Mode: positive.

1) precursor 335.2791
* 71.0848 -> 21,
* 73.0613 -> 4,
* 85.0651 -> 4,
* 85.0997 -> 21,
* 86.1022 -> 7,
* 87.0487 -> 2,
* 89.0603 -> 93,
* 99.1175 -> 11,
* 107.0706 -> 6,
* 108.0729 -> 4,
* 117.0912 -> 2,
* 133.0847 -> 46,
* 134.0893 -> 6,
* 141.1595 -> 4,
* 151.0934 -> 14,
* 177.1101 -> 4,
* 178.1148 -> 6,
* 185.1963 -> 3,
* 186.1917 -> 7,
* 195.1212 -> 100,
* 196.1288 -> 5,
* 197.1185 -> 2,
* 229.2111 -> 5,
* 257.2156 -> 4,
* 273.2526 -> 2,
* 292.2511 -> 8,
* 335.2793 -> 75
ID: [M+H]+ of C18H38O5; a weak lead is 2-[2-[2-(2-decoxyethoxy)ethoxy]ethoxy]ethanol, CCCCCCCCCCOCCOCCOCCOCCO or something close to it. Likely class: Organooxygen compounds. Estimated probability 0.54. tR 143 s.
Peak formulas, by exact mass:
- 335.2793: C18H39O5+ precursor
- 195.1212: C8H19O5+
- 107.0706: C4H11O3+
- 99.1175: C7H15+
- 85.0997: C6H13+
- 85.0651: C5H9O+
- 71.0848: C5H11+
Structure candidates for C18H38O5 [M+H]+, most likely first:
- 2-[2-[2-(2-decoxyethoxy)ethoxy]ethoxy]ethanol, CCCCCCCCCCOCCOCCOCCOCCO 0.54
- 2-[2-[2-[2-(3-methylnonoxy)ethoxy]ethoxy]ethoxy]ethanol, CCCCCCC(C)CCOCCOCCOCCOCCO 0.06
- 2-[2-[2-[2-(2-methylnonoxy)ethoxy]ethoxy]ethoxy]ethanol, CCCCCCCC(C)COCCOCCOCCOCCO 0.03
- other 0.37

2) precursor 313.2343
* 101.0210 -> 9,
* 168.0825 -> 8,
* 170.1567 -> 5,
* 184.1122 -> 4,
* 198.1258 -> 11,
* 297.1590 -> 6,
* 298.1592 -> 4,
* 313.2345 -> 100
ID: Ion formula probably C16H34NaO4+. This ion alone may not settle the call. tR 144 s.

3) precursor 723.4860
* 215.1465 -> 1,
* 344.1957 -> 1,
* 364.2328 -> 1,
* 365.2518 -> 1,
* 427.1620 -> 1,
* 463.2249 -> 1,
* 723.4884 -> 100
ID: Likely formula C35H72O13 ([M+Na]+, ion C35H72NaO13+). This ion alone may not settle the call. Estimated probability 0.71. tR 144 s.
Peak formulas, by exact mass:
- 723.4884: C35H72NaO13+ precursor
- 365.2518: C18H37O7+

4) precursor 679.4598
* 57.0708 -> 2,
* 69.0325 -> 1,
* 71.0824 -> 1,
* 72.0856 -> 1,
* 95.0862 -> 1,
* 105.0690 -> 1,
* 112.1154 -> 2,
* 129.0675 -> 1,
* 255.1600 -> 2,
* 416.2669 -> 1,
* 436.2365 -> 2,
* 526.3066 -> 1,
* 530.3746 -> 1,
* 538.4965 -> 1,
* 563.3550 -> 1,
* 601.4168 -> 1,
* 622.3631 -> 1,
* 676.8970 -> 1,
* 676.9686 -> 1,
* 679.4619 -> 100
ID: Composition C33H68NaO12+; not identified further. This ion alone may not settle the call. tR 145 s.

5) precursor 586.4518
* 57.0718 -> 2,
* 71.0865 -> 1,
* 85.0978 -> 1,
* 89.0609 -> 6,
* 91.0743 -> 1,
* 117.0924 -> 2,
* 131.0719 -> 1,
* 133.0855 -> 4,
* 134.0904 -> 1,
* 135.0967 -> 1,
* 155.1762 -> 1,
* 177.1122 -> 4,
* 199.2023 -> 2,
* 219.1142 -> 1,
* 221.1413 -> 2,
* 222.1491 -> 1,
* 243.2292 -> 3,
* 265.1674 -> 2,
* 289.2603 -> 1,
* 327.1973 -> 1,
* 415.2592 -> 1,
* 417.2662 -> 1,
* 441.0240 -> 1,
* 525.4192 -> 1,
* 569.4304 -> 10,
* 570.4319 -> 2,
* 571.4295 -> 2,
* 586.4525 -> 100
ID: Composition C29H64NO10+; not identified further. This scan alone may not settle the call. tR 146 s.

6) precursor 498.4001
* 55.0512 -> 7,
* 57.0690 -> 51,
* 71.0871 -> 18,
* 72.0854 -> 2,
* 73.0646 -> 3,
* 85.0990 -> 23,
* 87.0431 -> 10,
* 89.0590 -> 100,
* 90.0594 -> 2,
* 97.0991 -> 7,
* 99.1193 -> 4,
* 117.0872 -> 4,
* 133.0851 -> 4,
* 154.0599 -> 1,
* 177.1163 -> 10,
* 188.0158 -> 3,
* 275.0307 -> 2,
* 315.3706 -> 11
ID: Likely formula C25H52O8 ([M+NH4]+, ion C25H56NO8+). Likely class: Organooxygen compounds. This scan alone may not settle the call. Estimated probability 0.89. tR 148 s.
Peak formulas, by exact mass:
- 89.0590: C4H9O2+
- 87.0431: C4H7O2+
- 57.0690: C4H9+
Structure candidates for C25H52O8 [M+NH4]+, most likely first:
- CCCCCCCCCCCOCCOCCOCCOCCOCCOCCOCCO 0.42
- other 0.58

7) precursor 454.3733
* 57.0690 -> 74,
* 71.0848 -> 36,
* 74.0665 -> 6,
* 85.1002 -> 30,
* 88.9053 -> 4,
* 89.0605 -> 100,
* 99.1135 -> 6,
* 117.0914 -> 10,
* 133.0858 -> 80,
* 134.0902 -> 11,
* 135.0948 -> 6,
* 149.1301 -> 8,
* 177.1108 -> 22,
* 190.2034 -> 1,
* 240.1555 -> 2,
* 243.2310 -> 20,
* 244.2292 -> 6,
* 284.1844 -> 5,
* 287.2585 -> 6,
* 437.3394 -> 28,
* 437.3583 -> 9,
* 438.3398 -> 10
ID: [M+NH4]+ of C23H48O7; a weak lead is CCCCCCCCCCCOCCOCCOCCOCCOCCOCCO or something close to it. Likely class: Organooxygen compounds. Estimated probability 0.64. tR 149 s.
Peak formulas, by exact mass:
- 243.2310: C15H31O2+
- 177.1108: C8H17O4+
- 133.0858: C6H13O3+
- 117.0914: C6H13O2+
- 89.0605: C4H9O2+
- 85.1002: C6H13+
- 71.0848: C5H11+
- 57.0690: C4H9+
Structure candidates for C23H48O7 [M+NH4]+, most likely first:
- CCCCCCCCCCCOCCOCCOCCOCCOCCOCCO 0.64
- other 0.36

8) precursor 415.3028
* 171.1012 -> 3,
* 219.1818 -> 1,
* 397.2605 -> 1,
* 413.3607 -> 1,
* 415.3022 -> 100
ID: Composition C21H44NaO6+; not identified further. This ion alone may not settle the call. tR 150 s.

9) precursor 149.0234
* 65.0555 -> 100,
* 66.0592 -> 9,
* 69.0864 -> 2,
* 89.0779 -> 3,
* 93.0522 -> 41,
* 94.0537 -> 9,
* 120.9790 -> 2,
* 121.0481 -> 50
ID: Ion formula probably C8H5O3+. This scan alone may not settle the call. Some main peaks are unassigned, so the spectrum may be mixed. tR 151 s.

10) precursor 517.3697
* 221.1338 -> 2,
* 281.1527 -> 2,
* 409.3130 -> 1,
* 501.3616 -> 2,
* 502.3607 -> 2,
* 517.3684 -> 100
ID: Composition C26H54NaO8+; not identified further. This ion alone may not settle the call. tR 155 s.

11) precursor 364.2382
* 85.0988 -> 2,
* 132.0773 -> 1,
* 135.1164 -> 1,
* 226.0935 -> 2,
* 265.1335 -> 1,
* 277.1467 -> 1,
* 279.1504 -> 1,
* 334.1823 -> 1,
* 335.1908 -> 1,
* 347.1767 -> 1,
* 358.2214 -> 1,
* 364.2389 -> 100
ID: Composition C23H30N3O+; not identified further. This scan alone may not settle the call. tR 162 s.

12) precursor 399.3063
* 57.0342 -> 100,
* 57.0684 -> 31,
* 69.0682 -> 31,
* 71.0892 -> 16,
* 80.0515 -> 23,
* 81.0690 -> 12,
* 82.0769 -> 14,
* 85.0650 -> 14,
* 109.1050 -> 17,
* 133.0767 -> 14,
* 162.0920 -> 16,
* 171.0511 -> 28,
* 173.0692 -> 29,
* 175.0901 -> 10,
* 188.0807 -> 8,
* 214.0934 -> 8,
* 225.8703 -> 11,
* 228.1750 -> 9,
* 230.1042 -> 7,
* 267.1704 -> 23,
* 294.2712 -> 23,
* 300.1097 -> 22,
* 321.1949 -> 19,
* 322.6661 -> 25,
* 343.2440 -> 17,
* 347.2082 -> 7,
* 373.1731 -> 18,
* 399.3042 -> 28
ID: Mass differences fit C4H8 to 343.2440. By mass alone: 69.0682 C5H9+, 57.0684 C4H9+, 57.0342 C3H5O+. tR 162 s.

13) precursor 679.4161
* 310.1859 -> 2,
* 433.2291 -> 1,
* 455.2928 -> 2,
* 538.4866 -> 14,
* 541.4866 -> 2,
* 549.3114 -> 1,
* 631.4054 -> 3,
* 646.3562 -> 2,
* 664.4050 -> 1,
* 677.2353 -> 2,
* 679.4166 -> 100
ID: Ion formula probably C39H60NaO8+. This ion alone may not settle the call. tR 168 s.

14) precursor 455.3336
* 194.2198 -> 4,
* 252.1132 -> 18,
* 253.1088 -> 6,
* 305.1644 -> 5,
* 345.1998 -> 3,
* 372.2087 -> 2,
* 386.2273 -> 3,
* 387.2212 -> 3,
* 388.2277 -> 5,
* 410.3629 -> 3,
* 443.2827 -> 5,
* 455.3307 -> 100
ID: Ion formula probably C24H48NaO6+. This scan alone may not settle the call. tR 171 s.

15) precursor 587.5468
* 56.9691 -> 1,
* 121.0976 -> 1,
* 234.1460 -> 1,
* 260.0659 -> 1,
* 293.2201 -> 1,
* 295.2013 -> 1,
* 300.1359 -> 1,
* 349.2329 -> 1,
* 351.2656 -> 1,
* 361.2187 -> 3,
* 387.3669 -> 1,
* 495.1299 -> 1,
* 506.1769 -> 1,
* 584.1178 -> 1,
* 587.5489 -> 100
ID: Ion formula probably C36H72N2NaO2+. This ion alone may not settle the call. tR 177 s.

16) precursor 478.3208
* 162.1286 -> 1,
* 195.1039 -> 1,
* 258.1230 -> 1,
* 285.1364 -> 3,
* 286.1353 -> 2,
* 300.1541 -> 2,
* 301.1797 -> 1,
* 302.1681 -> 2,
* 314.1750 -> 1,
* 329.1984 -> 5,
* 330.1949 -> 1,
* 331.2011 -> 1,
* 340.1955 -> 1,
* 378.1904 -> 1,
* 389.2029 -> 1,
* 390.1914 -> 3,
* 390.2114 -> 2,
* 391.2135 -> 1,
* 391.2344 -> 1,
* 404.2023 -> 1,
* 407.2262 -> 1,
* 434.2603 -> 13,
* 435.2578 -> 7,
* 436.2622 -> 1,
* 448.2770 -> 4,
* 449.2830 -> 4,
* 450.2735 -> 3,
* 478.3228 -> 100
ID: Likely formula C33H39N3 ([M+H]+, ion C33H40N3+). Estimated probability 0.77. tR 186 s.
Peak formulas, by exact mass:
- 478.3228: C33H40N3+ precursor
- 448.2770: C31H34N3+ loss of C2H6
- 434.2603: C30H32N3+ loss of C3H8
- 391.2135: C28H27N2+ loss of C5H13N
- 330.1949: C22H24N3+
- 329.1984: C23H25N2+
- 286.1353: C19H16N3+
- 285.1364: C20H17N2+
- 162.1286: C11H16N+
Structure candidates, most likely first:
- CCN=C1C=CC(=C(c2ccc(N(CC)CC)cc2)c2ccc(N(CC)CC)cc2)c2ccccc21 as [M+H]+ 0.42
- cascade blue, CCNc1cc(C(=C2C=CC(=[N+](CC)CC)C=C2)c2ccc(N(CC)CC)cc2)cc2ccccc12 as [M]+ 0.13
- CCN=C1C=CC(=C(c2ccc(N(CC)CC)cc2)c2cccc(N(CC)CC)c2)c2ccccc21 as [M+H]+ 0.03
- other 0.42

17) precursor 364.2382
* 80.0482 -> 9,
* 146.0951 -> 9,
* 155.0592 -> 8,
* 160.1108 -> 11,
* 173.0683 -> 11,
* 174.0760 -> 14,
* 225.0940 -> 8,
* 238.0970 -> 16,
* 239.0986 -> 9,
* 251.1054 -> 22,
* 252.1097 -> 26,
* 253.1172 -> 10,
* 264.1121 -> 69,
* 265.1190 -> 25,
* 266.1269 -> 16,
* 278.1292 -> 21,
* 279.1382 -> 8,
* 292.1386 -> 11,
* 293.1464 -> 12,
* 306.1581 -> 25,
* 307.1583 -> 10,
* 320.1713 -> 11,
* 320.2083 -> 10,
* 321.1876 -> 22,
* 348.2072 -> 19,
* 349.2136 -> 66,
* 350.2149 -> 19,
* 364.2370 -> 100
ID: Ion formula probably C23H30N3O+. This scan alone may not settle the call. Estimated probability 0.80. tR 188 s.
Peak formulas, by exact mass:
- 364.2370: C23H30N3O+ precursor
- 348.2072: C22H26N3O+ loss of CH4
- 320.2083: C21H26N3+ loss of C2H4O
- 306.1581: C19H20N3O+ loss of C4H10
- 278.1292: C17H16N3O+ loss of C6H14
- 266.1269: C16H16N3O+ loss of C7H14
- 264.1121: C16H14N3O+
- 252.1097: C15H14N3O+
- 238.0970: C14H12N3O+
- 160.1108: C11H14N+
- 155.0592: C10H7N2+
- 146.0951: C10H12N+
- 80.0482: C5H6N+

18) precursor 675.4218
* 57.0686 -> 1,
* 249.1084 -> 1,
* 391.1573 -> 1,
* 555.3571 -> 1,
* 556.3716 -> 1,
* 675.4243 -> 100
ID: Likely formula C40H60O7 ([M+Na]+, ion C40H60NaO7+). This scan alone may not settle the call. Estimated probability 0.71. tR 193 s.
Peak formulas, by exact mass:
- 675.4243: C40H60NaO7+ precursor
- 249.1084: C12H18NaO4+
- 57.0686: C4H9+

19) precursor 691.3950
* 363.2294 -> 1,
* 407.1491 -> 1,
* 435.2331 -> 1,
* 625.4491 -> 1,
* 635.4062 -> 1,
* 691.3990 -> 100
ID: Ion formula probably C40H60KO7+. This ion alone may not settle the call. Estimated probability 0.71. tR 194 s.
Peak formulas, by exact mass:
- 691.3990: C40H60KO7+ precursor
- 635.4062: C38H60KO5+ loss of C2O2
- 435.2331: C24H35O7+
- 407.1491: C19H28KO7+

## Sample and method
Organism or sample type: Antarctic bacteria
Acquired on: Agilent QTOF
Study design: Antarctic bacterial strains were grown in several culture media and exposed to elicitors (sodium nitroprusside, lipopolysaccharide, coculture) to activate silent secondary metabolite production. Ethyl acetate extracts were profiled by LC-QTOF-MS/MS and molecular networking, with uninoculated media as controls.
Medium: CGA
Treatment: untreated control
Dataset: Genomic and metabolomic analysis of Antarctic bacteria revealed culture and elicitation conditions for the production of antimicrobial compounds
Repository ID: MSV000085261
